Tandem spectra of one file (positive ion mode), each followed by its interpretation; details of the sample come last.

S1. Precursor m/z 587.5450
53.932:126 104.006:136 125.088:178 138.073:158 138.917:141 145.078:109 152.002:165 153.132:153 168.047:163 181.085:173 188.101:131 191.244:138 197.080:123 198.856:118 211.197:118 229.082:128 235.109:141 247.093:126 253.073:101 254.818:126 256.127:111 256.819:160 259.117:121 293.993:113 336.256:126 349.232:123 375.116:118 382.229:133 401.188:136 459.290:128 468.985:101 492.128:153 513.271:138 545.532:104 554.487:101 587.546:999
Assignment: Ion formula probably C36H72N2NaO2+. Another ion of the same compound would help confirm this. Much of the strong signal is not assigned to this ion. Retention time: 629 s.

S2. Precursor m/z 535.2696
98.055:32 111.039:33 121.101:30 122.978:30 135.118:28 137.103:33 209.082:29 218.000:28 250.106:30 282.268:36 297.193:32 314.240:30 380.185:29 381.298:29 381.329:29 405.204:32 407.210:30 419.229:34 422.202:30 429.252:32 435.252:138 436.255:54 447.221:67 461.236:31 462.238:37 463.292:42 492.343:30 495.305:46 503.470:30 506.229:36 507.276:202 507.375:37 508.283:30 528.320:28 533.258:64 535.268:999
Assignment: Mass differences fit CO to 507.276. Fragments with one fitting formula: 135.118 C10H15+, 121.101 C9H13+. No formula scored well. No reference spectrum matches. Retention time: 500 s.

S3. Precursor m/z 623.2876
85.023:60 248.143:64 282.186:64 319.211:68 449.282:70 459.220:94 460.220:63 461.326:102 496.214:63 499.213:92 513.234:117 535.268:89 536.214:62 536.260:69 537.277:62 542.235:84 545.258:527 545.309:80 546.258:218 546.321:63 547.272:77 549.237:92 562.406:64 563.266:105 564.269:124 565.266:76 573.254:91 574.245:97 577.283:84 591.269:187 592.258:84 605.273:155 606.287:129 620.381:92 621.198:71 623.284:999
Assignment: Ion formula probably C36H39N4O6+. A better scan would help confirm this. Retention time: 510 s.
Possible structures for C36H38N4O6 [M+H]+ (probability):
- C=CC1=C(C)c2cc3nc(c(CC(=O)OC)c4[nH]c(cc5[nH]c(cc1n2)c(C)c5CC)c(C)c4C(=O)O)C(C=CC(=O)OC)C3C 10%
- COC(=O)CCC1=C(C)C2=NC1=CC1=NC(=CC3=NC(=Cc4[nH]c(c(=C(C)O)c4C)=C2)C(C(C)=O)=C3C)C(C)=C1CCC(=O)OC 9%
- CCC1=C(C)C(=O)NC1=Cc1[nH]c(C#CC#Cc2[nH]c(C=C3NC(=O)C(C)=C3CC)c(C)c2CCC(=O)O)c(CCC(=O)O)c1C 5%
- C=Cc1c(C)c2cc3nc(c(CC(=O)OC)c4nc(cc5[nH]c(cc1[nH]2)c(C)c5CC)C(C)=C4C(=O)OC)C(CCC(=O)O)=C3C 4%
- something else 72%
Annotated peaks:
- 248.143 = C18H18N+
- 282.186 = C19H24NO+
- 496.214 = C31H30NO5+
- 499.213 = C31H31O6+
- 537.277 = C34H37N2O4+ (loss of C2H2N2O2)
- 545.258 = C34H33N4O3+ (loss of C2H6O3)
- 547.272 = C34H35N4O3+ (loss of C2H4O3)
- 549.237 = C34H33N2O5+ (loss of C2H6N2O)
- 563.266 = C34H35N4O4+ (loss of C2H4O2)
- 577.283 = C35H37N4O4+ (loss of CH2O2)
- 605.273 = C36H37N4O5+ (loss of H2O)
- 606.287 = C36H38N4O5+•
- 623.284 = C36H39N4O6+ (precursor)

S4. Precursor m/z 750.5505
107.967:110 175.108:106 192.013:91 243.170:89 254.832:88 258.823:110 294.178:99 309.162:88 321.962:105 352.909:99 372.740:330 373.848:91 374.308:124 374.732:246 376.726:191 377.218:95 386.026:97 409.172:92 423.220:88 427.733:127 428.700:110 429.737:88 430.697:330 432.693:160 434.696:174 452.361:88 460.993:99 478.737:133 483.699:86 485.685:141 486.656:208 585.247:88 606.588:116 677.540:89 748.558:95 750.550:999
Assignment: Ion formula probably C41H77NNaO9+. Another ion of the same compound would help confirm this. Much of the strong signal is not assigned to this ion. Retention time: 577 s.

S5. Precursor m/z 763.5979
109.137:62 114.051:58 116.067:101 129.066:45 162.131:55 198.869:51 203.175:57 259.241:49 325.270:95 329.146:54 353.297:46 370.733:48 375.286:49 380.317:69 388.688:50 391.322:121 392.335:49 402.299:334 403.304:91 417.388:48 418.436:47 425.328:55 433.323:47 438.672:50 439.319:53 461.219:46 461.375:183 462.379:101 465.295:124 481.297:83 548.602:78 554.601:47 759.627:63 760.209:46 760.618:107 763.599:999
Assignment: Fragments with one fitting formula: 129.066 C5H9N2O2+. No formula scored well. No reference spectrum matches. Retention time: 501 s.

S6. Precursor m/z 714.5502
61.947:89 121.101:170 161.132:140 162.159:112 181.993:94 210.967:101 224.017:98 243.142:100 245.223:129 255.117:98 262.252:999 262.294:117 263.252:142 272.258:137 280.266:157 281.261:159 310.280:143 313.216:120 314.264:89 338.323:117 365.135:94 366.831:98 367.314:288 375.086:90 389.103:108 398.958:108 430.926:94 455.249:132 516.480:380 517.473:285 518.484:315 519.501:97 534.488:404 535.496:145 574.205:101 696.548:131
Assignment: Ion C40H76NO9+, likely [M+H]+ of C40H75NO9; structure open. Likely class: Sphingolipids. Retention time: 561 s.
Annotated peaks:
- 121.101 = C9H13+
- 161.132 = C12H17+
- 181.993 = C3H4NO8+
- 255.117 = C20H15+
- 262.252 = C18H32N+
- 272.258 = C16H34NO2+
- 313.216 = C21H29O2+
- 516.480 = C34H62NO2+
- 518.484 = C38H62+•
- 534.488 = C34H64NO3+

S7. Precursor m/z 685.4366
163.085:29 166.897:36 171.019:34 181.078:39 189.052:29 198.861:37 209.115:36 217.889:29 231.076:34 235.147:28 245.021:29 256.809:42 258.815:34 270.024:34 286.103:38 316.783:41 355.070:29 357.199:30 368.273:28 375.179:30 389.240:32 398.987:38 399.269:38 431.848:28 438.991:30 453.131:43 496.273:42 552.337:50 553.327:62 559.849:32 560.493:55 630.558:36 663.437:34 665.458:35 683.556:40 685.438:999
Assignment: Ion formula probably C42H63NaO4P+. Another ion of the same compound would help confirm this. Retention time: 665 s.

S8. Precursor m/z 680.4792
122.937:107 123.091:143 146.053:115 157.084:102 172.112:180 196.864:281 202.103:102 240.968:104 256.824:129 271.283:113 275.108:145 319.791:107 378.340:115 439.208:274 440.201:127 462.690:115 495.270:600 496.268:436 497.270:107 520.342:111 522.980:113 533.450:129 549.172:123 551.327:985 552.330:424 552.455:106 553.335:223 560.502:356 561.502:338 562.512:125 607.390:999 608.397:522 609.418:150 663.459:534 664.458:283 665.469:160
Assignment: Ion formula probably C42H67NO4P+. Retention time: 666 s.

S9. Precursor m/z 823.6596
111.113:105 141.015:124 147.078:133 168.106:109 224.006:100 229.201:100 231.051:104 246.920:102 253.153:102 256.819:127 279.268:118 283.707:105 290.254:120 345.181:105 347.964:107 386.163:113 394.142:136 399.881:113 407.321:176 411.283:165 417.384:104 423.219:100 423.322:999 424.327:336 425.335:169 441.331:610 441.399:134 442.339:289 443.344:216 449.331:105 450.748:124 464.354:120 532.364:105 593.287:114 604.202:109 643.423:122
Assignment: Ion formula probably C54H88NaO4+. Retention time: 547 s.

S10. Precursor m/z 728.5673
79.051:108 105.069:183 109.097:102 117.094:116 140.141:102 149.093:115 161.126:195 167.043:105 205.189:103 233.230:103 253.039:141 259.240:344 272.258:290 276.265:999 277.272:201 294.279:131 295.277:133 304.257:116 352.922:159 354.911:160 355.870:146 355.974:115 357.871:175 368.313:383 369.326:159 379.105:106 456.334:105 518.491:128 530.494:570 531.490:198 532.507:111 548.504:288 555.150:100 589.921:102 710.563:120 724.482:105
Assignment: Ion formula probably C41H78NO9+. A better scan would help confirm this. Retention time: 577 s.

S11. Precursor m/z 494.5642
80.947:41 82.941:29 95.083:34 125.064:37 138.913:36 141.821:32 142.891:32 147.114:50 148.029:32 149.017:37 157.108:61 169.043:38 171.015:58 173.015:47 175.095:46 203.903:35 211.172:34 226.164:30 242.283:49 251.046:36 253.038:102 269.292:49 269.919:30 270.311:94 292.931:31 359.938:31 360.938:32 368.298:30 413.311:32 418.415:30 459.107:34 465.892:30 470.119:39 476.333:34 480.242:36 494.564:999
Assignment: Ion formula probably C34H72N+. A better scan would help confirm this. Retention time: 597 s.

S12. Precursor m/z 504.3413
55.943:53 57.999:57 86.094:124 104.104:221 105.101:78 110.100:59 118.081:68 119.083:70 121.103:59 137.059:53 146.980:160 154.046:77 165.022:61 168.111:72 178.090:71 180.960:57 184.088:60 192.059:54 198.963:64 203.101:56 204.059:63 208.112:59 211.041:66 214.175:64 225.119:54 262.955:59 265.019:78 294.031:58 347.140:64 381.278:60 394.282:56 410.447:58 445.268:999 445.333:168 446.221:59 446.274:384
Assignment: A weak lead: LPC O-16:0, C24H52NO6P, [M+Na]+. Retention time: 395 s.
Annotated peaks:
- 381.278 = C19H42O5P+
- 445.268 = C21H43NaO6P+ (loss of C3H9N)

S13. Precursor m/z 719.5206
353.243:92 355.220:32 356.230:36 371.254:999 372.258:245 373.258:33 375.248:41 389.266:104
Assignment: Tentative formulas, best first: C41H71N2O8+ (score 0.11, explains 78%). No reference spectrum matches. Retention time: 419 s.

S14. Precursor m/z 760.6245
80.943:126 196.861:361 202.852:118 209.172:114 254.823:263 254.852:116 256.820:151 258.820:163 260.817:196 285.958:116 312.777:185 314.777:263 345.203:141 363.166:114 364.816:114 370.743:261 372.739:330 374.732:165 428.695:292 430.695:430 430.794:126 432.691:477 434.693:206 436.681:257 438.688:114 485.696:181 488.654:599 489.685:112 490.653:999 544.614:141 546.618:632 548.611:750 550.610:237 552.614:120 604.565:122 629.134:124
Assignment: Ion formula probably C43H87NO7P+. A better scan would help confirm this. Much of the strong signal is not assigned to this ion. Retention time: 652 s.

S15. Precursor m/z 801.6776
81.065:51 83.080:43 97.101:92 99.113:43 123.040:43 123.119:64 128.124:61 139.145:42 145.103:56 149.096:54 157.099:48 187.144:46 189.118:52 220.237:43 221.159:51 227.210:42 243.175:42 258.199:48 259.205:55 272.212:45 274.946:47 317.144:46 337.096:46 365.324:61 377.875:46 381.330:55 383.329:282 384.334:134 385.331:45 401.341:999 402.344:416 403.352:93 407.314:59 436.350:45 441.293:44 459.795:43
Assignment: Ion formula probably C54H89O4+. Retention time: 547 s.
Annotated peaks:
- 97.101 = C7H13+
- 149.096 = C10H13O+
- 243.175 = C17H23O+
- 259.205 = C18H27O+
- 383.329 = C27H43O+
- 401.341 = C27H45O2+
- 407.314 = C25H43O4+

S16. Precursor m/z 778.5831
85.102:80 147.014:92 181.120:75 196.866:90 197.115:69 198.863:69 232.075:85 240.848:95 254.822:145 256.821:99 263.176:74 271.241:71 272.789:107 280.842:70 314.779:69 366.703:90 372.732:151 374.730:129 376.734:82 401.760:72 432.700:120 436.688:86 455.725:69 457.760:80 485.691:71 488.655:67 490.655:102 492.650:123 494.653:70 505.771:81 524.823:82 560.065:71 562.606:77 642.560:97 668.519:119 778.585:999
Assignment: Ion formula probably C43H81NNaO9+. Another ion of the same compound would help confirm this. Retention time: 620 s.

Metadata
Species named by the depositors: Porites
Acquired on: maXis
Method: maXis QTOF
Dataset: Coral Interface Metabolomics
Tags: Coral
MassIVE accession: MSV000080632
